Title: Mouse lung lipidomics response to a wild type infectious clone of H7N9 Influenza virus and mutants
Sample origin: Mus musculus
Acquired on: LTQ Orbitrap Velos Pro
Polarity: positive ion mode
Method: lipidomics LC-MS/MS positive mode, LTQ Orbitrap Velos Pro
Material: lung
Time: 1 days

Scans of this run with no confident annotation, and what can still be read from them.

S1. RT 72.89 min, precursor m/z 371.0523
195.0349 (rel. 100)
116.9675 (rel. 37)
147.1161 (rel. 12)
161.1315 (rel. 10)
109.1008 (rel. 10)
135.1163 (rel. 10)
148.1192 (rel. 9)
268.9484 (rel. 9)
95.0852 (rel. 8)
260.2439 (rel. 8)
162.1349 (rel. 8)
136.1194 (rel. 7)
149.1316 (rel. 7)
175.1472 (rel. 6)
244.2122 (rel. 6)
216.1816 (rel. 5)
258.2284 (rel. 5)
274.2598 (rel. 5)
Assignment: Likely metal adduct ion. A better scan would help confirm this.

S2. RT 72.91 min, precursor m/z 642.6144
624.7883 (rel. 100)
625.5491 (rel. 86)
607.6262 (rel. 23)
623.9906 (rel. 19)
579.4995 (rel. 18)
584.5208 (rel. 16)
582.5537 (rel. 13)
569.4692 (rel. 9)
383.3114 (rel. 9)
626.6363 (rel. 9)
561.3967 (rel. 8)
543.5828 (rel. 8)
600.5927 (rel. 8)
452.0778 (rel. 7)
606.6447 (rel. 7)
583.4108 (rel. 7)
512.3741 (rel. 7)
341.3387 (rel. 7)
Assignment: Ion formula probably C43H80NO2+. Some main peaks are unassigned, so the spectrum may be mixed.

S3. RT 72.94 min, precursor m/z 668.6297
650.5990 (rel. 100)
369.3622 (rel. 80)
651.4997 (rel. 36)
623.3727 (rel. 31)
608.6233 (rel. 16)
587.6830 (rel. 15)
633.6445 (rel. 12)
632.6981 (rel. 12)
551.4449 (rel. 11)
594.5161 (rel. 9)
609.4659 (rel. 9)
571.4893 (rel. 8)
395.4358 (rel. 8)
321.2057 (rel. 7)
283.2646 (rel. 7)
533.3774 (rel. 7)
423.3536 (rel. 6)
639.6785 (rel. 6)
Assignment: A weak lead: CE 18:1, C45H78O2, [M+NH4]+.

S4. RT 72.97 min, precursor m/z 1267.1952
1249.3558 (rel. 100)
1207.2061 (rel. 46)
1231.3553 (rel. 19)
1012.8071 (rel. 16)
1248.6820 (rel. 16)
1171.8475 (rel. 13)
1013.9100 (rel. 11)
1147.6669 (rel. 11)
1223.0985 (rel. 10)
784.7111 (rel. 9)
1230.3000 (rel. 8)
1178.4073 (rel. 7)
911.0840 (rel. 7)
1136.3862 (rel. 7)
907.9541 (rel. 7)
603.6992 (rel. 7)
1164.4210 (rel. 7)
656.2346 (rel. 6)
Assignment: Ion formula probably C86H156NO4+. This ion alone may not settle the call.

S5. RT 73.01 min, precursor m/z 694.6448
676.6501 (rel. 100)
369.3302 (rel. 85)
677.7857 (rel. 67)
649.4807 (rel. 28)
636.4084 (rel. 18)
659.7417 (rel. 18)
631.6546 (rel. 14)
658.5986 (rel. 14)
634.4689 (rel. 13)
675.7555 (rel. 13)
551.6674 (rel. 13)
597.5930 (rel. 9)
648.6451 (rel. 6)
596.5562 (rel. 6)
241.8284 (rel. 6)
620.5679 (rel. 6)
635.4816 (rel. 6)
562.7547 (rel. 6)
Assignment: Ion formula probably C47H84NO2+. A better scan would help confirm this. Some main peaks are unassigned, so the spectrum may be mixed.

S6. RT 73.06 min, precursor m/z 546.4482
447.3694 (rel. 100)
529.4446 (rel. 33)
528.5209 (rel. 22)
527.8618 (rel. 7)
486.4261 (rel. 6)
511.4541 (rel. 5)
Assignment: Ion formula probably C34H60NO4+. A better scan would help confirm this.
Fragment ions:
  447.3694 = C28H49NO3+•
  529.4446 = C34H59NO3+•

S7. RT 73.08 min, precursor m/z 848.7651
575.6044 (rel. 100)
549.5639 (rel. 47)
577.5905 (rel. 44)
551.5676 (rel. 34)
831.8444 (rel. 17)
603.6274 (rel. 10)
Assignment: Composition C53H102NO6+; not identified further. A better scan would help confirm this.

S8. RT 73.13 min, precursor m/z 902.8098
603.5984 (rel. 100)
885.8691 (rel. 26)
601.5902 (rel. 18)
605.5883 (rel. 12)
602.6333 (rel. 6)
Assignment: Ion formula probably C57H108NO6+.
